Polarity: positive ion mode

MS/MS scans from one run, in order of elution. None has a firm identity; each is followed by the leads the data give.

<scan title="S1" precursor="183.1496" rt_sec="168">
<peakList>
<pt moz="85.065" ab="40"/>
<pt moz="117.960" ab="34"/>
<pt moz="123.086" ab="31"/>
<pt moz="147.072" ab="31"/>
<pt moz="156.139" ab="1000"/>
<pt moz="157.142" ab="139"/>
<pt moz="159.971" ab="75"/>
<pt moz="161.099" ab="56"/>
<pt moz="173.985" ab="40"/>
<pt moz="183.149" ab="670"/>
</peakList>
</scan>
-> Neutral losses: HCN to 156.139. Ion C10H19N2O+, likely [M+H]+ of C10H18N2O; structure open. This scan alone may not settle the call.

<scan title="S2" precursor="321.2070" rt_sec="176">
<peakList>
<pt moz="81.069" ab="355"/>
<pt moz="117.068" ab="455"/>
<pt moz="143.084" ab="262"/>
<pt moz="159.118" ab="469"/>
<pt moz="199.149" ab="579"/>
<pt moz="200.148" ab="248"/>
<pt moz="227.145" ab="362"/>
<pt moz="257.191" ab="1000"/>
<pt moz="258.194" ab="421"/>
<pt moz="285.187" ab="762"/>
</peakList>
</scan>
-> Neutral losses: 2 H2O to 285.187, CH2O2 + H2O to 257.191. Ion formula C19H29O4+; adduct and structure open. This scan alone may not settle the call.

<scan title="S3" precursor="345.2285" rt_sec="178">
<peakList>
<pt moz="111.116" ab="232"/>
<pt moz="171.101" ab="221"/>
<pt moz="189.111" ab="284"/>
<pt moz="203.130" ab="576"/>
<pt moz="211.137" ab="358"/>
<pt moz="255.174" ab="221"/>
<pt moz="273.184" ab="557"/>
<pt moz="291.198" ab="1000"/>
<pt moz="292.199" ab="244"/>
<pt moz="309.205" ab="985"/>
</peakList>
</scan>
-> Neutral losses: 3 H2O to 291.198. Ion formula probably C18H33O6+.

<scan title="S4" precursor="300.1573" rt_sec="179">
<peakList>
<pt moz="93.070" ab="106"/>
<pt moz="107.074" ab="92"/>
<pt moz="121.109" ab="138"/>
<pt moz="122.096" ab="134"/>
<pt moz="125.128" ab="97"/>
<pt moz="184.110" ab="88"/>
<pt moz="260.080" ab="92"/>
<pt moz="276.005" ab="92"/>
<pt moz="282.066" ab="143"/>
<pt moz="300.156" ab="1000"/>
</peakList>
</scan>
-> Ion formula C16H23NNaO3+; adduct and structure open. Another ion of the same compound would help confirm this.

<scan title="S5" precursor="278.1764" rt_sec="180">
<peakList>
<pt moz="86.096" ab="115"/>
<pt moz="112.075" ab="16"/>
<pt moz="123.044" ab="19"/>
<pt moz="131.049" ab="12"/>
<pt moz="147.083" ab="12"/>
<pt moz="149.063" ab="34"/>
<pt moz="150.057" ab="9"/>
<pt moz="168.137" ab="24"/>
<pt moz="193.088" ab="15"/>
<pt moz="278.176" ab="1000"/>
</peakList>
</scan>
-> Ion C16H24NO3+, likely [M+H]+ of C16H23NO3; structure open. This scan alone may not settle the call.

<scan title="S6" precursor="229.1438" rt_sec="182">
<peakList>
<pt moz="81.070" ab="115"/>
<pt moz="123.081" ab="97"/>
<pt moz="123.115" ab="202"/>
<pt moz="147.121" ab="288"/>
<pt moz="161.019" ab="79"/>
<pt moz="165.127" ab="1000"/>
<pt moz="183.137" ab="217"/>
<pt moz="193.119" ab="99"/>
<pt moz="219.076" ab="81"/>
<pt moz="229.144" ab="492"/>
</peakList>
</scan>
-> Neutral losses: CH2O2 to 183.137, CH2O2 + H2O to 165.127. Peaks explained: 183.137 C11H19O2+, 165.127 C11H17O+, 123.081 C8H11O+, 81.070 C6H9+. Ion C12H21O4+, likely [M+H]+ of C12H20O4; structure open.

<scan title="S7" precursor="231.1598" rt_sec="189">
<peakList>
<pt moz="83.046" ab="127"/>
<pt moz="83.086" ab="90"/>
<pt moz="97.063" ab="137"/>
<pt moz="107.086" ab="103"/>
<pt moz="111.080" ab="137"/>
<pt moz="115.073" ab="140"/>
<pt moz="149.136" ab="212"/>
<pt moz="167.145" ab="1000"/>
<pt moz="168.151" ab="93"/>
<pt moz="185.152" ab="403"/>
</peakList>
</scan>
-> Neutral losses: CH2O2 + H2O to 167.145. Ion formula C12H23O4+; adduct and structure open. This scan alone may not settle the call.

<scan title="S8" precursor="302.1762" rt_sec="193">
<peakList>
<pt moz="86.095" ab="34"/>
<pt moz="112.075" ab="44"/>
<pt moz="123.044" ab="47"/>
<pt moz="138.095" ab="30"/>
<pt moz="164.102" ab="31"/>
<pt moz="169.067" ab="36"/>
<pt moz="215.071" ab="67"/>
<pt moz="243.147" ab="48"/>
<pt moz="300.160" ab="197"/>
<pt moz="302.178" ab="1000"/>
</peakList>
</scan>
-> Low-mass fragments fit 86.095 C5H12N+. Formula: undetermined. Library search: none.

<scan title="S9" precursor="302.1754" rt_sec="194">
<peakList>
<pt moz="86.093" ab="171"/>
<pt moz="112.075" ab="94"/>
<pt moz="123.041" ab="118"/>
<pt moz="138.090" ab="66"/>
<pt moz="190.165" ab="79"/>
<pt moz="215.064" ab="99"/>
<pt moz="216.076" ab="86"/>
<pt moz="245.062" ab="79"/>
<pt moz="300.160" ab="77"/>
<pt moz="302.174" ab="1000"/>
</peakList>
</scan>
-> Ion formula probably C18H24NO3+.

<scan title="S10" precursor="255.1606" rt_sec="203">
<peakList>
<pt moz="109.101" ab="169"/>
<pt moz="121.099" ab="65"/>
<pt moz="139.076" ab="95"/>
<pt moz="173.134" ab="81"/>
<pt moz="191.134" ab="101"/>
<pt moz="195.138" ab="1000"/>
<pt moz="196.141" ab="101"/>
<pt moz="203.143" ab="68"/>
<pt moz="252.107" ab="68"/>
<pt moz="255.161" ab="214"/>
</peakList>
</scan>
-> Neutral losses: C2H4O2 to 195.138. Ion C14H23O4+, likely [M+H]+ of C14H22O4; structure open. This scan alone may not settle the call.

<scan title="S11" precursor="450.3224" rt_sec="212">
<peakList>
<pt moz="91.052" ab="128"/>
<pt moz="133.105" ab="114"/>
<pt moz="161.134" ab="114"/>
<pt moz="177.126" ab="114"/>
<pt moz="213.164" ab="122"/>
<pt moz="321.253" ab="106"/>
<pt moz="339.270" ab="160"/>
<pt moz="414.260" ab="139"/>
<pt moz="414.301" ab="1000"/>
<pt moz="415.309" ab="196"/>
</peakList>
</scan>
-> Neutral losses: 2 H2O to 414.301. Peaks explained: 414.301 C26H40NO3+, 339.270 C24H35O+. Ion C26H44NO5+, likely [M+H]+ of C26H43NO5; structure open.
Structure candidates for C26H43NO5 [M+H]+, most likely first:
- 30% glycodeoxycholic acid, CC(CCC(=O)NCC(=O)O)C1CCC2C3CCC4CC(O)CCC4(C)C3CC(O)C12C
- 70% not listed

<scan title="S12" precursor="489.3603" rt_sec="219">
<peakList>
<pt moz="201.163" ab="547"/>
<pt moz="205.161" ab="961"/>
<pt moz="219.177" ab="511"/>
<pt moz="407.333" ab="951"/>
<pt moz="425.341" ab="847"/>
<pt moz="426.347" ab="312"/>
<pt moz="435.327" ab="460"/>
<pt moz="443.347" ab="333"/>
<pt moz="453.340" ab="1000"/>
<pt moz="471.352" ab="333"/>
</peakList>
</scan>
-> Neutral losses: 2 H2O to 453.340, 3 H2O to 435.327, CH2O2 + H2O to 425.341. Ion formula C30H49O5+; adduct and structure open. This scan alone may not settle the call.

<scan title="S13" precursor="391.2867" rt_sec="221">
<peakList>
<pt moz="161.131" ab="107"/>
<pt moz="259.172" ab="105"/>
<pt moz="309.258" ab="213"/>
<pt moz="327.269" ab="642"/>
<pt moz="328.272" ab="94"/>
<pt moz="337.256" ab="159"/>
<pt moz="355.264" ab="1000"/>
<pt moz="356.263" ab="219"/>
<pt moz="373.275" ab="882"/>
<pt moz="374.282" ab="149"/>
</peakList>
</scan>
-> Neutral losses: H2O to 373.275, 2 H2O to 355.264, 3 H2O to 337.256, CH2O2 + H2O to 327.269. [M+H]+ of C24H38O4; best candidate, uncertain: 12-Ketolithocholic acid, CC(CCC(=O)O)C1CCC2C3CCC4CC(O)CCC4(C)C3CC(=O)C12C. Class: Steroids and steroid derivatives.
Structure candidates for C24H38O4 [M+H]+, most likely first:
- 57% 12-Ketolithocholic acid, CC(CCC(=O)O)C1CCC2C3CCC4CC(O)CCC4(C)C3CC(=O)C12C
- 7% CC(CCC(=O)O)C1CCC2C3CCC4CCCCC4(C)C3C(=O)C(O)C12C
- 4% 3beta-Hydroxy-11-oxo-5beta-cholan-24-oic Acid, CC(CCC(=O)O)C1CCC2C3CCC4CC(O)CCC4(C)C3C(=O)CC12C
- 4% 3a,7k-chenodeoxy-cholic-acid, CC(CCC(=O)O)C1CCC2C3C(=O)CC4CC(O)CCC4(C)C3CCC12C
- 4% 7beta-Hydroxy-12-oxo-5beta-cholan-24-oic Acid, CC(CCC(=O)O)C1CCC2C3C(O)CC4CCCCC4(C)C3CC(=O)C12C
- 24% not listed

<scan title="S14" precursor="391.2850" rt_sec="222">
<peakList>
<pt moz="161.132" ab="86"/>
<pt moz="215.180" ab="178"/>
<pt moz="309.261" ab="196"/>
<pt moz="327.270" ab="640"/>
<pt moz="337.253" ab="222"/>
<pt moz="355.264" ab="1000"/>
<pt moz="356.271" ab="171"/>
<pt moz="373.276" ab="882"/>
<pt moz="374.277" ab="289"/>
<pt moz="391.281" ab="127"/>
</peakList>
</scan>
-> Neutral losses: 2 H2O to 355.264, 3 H2O to 337.253, CH2O2 + H2O to 327.270. [M+H]+ of C24H38O4; best candidate, uncertain: 12-Ketolithocholic acid, CC(CCC(=O)O)C1CCC2C3CCC4CC(O)CCC4(C)C3CC(=O)C12C.
Structure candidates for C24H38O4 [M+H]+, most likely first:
- 57% 12-Ketolithocholic acid, CC(CCC(=O)O)C1CCC2C3CCC4CC(O)CCC4(C)C3CC(=O)C12C
- 7% CC(CCC(=O)O)C1CCC2C3CCC4CCCCC4(C)C3C(=O)C(O)C12C
- 4% 3beta-Hydroxy-11-oxo-5beta-cholan-24-oic Acid, CC(CCC(=O)O)C1CCC2C3CCC4CC(O)CCC4(C)C3C(=O)CC12C
- 4% 3a,7k-chenodeoxy-cholic-acid, CC(CCC(=O)O)C1CCC2C3C(=O)CC4CC(O)CCC4(C)C3CCC12C
- 4% 7beta-Hydroxy-12-oxo-5beta-cholan-24-oic Acid, CC(CCC(=O)O)C1CCC2C3C(O)CC4CCCCC4(C)C3CC(=O)C12C
- 24% not listed

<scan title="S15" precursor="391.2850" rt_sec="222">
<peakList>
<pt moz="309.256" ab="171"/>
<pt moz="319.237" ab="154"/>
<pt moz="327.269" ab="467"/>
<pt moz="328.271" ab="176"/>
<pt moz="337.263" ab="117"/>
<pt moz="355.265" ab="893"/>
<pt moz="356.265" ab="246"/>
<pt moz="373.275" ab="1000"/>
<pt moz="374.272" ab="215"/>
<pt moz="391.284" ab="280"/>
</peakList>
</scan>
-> Neutral losses: H2O to 373.275, 2 H2O to 355.265, CH2O2 + H2O to 327.269. Ion formula C24H39O4+; adduct and structure open. This scan alone may not settle the call.

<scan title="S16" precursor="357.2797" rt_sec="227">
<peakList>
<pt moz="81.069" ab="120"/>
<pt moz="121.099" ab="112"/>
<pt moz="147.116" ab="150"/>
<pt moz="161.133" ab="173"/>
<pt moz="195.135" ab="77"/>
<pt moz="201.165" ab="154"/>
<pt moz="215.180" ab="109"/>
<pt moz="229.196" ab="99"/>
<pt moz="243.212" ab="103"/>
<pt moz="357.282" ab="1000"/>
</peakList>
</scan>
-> Low-mass fragments fit 161.133 C12H17+, 147.116 C11H15+, 81.069 C6H9+. Ranked ion formulas (unconfirmed): C24H37O2+ 0.64. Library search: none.

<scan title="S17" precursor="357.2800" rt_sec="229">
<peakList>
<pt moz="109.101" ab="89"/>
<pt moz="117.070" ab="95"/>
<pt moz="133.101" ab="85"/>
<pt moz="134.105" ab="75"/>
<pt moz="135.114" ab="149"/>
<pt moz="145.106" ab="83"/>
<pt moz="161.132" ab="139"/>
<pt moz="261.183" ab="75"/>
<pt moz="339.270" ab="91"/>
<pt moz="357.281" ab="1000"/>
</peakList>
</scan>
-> Neutral losses: H2O to 339.270. Ion formula C24H37O2+; adduct and structure open.

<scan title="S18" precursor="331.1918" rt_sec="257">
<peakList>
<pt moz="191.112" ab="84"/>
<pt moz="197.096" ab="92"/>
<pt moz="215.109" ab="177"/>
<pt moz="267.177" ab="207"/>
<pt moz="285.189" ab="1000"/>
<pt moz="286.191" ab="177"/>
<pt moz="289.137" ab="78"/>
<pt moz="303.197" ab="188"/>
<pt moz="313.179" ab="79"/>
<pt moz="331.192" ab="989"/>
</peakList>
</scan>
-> Neutral losses: CO to 303.197, CH2O2 + H2O to 267.177. Ion formula C20H27O4+; adduct and structure open. This scan alone may not settle the call.

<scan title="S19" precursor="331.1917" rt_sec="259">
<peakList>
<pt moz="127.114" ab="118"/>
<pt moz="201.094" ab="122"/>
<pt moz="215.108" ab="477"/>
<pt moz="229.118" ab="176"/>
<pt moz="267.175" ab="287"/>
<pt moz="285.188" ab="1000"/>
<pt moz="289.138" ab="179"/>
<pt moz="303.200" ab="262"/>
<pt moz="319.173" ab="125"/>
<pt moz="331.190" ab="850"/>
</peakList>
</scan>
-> Neutral losses: CH2O2 + H2O to 267.175. Peaks explained: 267.175 C19H23O+, 215.108 C14H15O2+. Ion C20H27O4+, likely [M+H]+ of C20H26O4; structure open.

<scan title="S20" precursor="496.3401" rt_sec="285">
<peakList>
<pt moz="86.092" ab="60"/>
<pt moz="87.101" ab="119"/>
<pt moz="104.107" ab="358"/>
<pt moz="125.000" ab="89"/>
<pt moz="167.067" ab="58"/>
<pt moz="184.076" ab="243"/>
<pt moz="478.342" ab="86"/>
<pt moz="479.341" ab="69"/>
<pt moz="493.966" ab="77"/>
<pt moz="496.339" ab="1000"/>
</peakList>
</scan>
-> Peaks explained: 184.076 C12H10NO+, 125.000 C2H6O4P+, 104.107 C5H14NO+. Ion formula C24H51NO7P+; adduct and structure open.

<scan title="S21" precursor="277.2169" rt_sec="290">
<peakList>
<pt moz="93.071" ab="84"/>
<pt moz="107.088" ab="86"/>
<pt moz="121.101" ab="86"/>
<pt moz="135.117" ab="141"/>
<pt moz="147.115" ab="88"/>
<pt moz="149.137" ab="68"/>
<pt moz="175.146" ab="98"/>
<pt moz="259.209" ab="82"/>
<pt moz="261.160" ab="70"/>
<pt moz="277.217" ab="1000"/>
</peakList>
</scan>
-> Ion formula C18H29O2+; adduct and structure open.

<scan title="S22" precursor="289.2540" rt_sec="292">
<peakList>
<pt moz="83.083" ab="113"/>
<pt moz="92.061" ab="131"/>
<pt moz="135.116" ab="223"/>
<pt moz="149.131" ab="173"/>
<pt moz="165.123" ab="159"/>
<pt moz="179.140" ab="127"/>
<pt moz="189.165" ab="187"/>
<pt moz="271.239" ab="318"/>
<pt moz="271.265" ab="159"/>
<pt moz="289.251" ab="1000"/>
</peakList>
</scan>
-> Peaks explained: 189.165 C14H21+, 135.116 C10H15+. Ion formula probably C20H33O+.

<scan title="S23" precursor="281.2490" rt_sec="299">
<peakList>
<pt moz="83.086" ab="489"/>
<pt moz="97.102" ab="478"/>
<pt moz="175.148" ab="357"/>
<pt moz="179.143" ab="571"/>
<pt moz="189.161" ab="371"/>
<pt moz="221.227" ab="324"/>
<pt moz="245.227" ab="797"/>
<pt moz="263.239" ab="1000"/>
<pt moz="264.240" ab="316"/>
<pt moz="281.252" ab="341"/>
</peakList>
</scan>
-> Neutral losses: H2O to 263.239, 2 H2O to 245.227, C2H4O2 to 221.227. Ion formula C18H33O2+; adduct and structure open. This scan alone may not settle the call.

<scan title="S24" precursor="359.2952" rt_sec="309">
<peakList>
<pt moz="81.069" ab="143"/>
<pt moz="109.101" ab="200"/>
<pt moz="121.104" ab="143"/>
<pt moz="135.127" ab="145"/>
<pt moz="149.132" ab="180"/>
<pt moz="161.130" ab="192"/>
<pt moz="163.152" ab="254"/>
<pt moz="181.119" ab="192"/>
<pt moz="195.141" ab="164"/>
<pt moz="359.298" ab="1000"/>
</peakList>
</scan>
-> Low-mass fragments fit 149.132 C11H17+, 109.101 C8H13+. Formula: undetermined. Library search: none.

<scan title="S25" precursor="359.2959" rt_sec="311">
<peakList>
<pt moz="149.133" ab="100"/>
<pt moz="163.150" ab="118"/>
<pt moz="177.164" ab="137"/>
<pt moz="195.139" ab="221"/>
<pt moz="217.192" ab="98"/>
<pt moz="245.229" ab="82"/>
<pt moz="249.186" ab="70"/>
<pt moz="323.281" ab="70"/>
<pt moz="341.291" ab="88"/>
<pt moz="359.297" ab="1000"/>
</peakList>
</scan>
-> Ion formula C24H39O2+; adduct and structure open. This scan alone may not settle the call.

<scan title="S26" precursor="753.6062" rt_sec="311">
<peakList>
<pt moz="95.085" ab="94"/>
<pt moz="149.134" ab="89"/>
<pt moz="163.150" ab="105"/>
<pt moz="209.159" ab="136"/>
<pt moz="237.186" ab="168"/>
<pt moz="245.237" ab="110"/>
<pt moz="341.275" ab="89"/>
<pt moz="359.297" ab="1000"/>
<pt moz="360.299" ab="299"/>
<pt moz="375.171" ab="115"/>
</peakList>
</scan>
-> Ion formula C48H81O6+; adduct and structure open. This scan alone may not settle the call.

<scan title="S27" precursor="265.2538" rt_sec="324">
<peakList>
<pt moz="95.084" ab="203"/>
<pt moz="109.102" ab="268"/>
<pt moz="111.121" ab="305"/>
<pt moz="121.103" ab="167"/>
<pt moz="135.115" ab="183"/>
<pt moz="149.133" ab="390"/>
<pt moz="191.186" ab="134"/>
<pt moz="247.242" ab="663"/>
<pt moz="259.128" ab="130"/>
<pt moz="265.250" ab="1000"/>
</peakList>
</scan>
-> Neutral losses: H2O to 247.242. Ion formula C18H33O+; adduct and structure open. This scan alone may not settle the call.

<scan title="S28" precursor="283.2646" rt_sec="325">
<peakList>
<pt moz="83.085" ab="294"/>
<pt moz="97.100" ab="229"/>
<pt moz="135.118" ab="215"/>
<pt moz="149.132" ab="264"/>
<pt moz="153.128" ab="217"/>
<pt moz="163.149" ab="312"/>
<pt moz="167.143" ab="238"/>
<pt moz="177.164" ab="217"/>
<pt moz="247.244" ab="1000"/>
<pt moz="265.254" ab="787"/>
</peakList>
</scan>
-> Neutral losses: H2O to 265.254, 2 H2O to 247.244. Ion formula C18H35O2+; adduct and structure open. This scan alone may not settle the call.

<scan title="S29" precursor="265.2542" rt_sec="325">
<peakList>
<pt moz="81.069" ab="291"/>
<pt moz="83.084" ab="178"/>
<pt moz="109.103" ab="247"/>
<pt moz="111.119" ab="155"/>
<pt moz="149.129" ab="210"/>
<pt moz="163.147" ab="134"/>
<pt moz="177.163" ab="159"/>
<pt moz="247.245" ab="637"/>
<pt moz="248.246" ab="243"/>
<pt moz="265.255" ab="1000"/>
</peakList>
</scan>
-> Formula: undetermined. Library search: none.

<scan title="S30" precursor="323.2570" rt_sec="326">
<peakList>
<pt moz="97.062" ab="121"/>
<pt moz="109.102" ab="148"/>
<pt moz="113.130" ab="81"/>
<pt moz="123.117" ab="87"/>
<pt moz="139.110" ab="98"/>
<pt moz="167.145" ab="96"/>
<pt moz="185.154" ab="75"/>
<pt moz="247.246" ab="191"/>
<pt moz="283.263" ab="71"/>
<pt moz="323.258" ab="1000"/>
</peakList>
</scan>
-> Ion formula probably C20H35O3+. This scan alone may not settle the call.

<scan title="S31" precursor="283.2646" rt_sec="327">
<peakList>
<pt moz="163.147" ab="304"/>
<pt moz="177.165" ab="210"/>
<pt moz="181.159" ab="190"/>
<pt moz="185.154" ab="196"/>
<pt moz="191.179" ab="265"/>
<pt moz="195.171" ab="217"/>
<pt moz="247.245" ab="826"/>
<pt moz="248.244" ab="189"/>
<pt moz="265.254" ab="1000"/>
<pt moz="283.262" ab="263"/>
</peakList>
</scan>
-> Neutral losses: H2O to 265.254. Ion formula C18H35O2+; adduct and structure open. This scan alone may not settle the call.

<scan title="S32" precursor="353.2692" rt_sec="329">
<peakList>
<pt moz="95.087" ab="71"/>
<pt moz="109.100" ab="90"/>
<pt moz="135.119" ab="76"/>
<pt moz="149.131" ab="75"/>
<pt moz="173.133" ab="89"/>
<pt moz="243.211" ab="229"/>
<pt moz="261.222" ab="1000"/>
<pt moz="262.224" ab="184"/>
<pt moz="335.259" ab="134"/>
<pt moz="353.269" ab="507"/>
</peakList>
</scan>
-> Neutral losses: H2O to 335.259. A weak lead: MG 18:3, C21H36O4, [M+H]+.

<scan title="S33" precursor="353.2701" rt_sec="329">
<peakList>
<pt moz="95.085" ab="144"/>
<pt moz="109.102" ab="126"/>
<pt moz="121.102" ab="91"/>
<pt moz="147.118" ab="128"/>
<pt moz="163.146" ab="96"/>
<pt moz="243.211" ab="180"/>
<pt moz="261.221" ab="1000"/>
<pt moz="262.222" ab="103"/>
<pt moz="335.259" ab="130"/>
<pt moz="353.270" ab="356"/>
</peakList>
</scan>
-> Neutral losses: H2O to 335.259. Fragment formulas: 335.259 C21H35O3+, 261.221 C18H29O+, 243.211 C18H27+, 147.118 C11H15+, 109.102 C8H13+, 95.085 C7H11+. A weak lead: MG 18:3, C21H36O4, [M+H]+.

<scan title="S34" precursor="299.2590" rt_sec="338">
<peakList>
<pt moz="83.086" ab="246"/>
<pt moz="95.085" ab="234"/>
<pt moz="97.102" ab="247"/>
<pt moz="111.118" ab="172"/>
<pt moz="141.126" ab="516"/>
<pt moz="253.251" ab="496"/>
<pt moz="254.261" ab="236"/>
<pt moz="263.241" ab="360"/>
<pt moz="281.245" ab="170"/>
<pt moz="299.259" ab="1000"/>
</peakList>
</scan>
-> Assigned ions: 253.251 C17H33O+, 97.102 C7H13+, 83.086 C6H11+. Ion C18H35O3+, likely [M+H]+ of C18H34O3; structure open.
